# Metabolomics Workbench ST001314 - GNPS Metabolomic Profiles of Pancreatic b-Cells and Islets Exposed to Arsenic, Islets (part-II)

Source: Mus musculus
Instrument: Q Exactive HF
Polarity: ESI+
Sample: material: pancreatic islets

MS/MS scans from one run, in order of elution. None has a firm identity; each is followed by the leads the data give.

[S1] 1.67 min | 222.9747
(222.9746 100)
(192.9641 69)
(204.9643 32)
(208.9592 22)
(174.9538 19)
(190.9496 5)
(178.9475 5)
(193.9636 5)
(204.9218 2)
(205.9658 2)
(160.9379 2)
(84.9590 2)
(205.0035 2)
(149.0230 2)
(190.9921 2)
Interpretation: Likely inorganic or metal-containing ion.

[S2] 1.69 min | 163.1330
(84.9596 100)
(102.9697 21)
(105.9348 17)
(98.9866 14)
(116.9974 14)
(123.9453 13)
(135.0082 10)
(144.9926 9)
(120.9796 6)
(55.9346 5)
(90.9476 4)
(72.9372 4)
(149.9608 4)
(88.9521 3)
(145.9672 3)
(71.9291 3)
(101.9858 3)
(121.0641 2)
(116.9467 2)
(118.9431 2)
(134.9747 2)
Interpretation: Likely inorganic or metal-containing ion.

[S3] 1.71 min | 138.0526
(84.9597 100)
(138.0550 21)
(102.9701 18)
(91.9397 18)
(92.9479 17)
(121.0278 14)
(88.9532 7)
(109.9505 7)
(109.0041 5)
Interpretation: Tentative composition C5H9NNaO2+. This ion alone may not settle the call. Some main peaks are unassigned, so the spectrum may be mixed.

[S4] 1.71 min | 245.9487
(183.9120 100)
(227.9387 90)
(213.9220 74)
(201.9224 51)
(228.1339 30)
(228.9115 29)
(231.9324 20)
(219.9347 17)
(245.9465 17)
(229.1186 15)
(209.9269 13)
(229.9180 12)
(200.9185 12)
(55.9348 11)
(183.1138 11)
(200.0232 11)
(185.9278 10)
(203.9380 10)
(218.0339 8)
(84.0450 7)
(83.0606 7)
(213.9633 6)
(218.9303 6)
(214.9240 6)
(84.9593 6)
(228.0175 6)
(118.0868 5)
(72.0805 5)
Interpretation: Likely inorganic or metal-containing ion.

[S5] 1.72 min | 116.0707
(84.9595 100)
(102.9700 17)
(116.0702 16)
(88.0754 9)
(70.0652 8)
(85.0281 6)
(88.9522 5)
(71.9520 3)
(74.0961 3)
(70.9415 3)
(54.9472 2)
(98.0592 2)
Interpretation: Ion formula C5H10NO2+; adduct and structure open. Some main peaks are unassigned, so the spectrum may be mixed.

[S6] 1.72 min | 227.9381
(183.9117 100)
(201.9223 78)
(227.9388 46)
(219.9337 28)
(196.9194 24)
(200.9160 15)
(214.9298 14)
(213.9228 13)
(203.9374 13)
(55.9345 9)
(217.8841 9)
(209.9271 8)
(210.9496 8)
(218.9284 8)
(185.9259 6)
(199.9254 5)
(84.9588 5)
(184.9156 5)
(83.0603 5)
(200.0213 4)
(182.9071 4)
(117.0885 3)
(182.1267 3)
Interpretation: Probably not a sample metabolite as such: iron adduct ion, FeC6H5N2O2Cl+.

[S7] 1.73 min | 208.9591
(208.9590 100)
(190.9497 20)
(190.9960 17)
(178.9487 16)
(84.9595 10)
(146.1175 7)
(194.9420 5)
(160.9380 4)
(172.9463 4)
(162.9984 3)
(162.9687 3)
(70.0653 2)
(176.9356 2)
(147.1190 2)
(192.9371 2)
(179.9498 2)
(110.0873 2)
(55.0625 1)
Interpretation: Likely inorganic or metal-containing ion.

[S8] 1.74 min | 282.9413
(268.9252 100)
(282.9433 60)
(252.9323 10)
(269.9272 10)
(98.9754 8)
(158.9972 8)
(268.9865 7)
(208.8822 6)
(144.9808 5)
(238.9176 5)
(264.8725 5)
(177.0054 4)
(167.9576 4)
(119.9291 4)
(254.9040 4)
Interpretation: Likely inorganic or metal-containing ion.

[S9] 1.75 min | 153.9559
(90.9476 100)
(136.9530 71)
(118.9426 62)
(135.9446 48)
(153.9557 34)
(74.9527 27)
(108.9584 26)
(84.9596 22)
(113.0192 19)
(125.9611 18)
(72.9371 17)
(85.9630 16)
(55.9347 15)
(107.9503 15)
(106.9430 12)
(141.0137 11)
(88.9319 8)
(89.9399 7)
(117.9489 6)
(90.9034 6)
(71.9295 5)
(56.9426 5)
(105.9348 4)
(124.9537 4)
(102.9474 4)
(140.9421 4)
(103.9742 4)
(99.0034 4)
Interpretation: Likely inorganic or metal-containing ion.

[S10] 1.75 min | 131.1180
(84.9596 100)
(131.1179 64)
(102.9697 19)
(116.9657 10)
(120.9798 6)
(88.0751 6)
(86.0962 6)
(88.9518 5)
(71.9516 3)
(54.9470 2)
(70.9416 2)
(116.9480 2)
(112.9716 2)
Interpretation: Likely inorganic or metal-containing ion.

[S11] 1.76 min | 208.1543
(208.1542 100) = precursor
(146.1175 30) = C7H16NO2+ (loss of C2H6O2)
(190.9498 11)
(150.1125 8) = C6H16NO3+ (loss of C3H6O)
(190.9962 7)
(178.9481 7)
(70.0650 6) = C4H8N+
(84.9593 5)
(132.1021 5) = C6H14NO2+ (loss of C3H8O2)
(88.0757 4) = C4H10NO+
(162.9998 3)
(59.0494 2) = C3H7O+
(160.9380 2)
(146.1438 2)
(189.9538 2)
(96.0800 2) = C6H10N+
(162.9669 2)
(74.0600 2) = C3H8NO+
(52.0356 1)
(194.9464 1)
(140.0670 1)
Interpretation: Tentative composition C9H22NO4+.

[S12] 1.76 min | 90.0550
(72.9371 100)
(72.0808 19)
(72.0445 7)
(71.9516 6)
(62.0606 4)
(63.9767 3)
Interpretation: Ion formula C3H8NO2+; adduct and structure open. Some main peaks are unassigned, so the spectrum may be mixed.

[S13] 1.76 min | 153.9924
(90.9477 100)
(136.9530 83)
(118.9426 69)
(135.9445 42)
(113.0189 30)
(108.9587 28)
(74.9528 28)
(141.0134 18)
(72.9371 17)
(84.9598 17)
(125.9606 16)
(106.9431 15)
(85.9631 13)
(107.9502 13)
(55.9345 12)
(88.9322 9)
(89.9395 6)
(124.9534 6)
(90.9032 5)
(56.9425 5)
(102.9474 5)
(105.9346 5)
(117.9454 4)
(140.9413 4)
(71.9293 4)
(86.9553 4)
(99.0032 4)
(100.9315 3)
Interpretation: Likely inorganic or metal-containing ion.

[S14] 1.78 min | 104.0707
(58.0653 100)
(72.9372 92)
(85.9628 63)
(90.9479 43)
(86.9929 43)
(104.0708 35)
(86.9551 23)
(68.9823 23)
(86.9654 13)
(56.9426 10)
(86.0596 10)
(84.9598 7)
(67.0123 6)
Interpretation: Likely formula C4H9NO2 ([M+H]+, ion C4H10NO2+). Some main peaks are unassigned, so the spectrum may be mixed.

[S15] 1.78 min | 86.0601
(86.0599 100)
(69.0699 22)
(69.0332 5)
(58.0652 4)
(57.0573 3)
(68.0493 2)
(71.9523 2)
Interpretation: Likely formula C4H7NO ([M+H]+, ion C4H8NO+).

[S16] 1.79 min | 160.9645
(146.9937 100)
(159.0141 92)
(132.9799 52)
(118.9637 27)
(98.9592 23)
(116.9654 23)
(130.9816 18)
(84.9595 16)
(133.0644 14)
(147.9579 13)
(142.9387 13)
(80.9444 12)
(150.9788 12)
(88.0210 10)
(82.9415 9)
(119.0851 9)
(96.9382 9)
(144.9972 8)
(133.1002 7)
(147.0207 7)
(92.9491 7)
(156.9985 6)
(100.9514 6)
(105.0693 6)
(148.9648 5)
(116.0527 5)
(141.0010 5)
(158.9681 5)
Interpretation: Likely inorganic or metal-containing ion.

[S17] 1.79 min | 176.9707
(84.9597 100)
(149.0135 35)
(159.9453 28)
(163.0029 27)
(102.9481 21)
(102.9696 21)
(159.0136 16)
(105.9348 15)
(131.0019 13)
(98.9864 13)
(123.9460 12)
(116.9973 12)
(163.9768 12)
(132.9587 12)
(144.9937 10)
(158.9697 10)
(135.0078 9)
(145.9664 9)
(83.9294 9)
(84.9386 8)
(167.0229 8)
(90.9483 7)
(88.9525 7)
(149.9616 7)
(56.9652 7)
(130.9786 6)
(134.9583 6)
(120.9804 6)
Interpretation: Likely inorganic or metal-containing ion.

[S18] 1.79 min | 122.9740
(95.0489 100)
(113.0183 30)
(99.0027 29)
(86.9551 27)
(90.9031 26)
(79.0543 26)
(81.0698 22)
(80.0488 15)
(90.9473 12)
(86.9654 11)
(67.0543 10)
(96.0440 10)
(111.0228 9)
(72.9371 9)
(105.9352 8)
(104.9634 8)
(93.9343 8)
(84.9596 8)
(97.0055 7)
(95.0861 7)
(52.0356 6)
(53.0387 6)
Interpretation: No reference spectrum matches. No confident formula. Precursor loses CH4O to 90.9473.

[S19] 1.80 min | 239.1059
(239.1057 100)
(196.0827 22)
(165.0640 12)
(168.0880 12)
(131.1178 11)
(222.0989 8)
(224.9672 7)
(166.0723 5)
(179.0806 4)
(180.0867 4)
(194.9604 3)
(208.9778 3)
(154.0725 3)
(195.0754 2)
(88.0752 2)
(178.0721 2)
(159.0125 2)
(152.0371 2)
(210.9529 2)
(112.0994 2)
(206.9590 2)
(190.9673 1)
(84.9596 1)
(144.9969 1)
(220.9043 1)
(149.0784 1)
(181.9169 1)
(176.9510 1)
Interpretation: Ion formula C8H19N2O4S+; adduct and structure open. This scan alone may not settle the call.
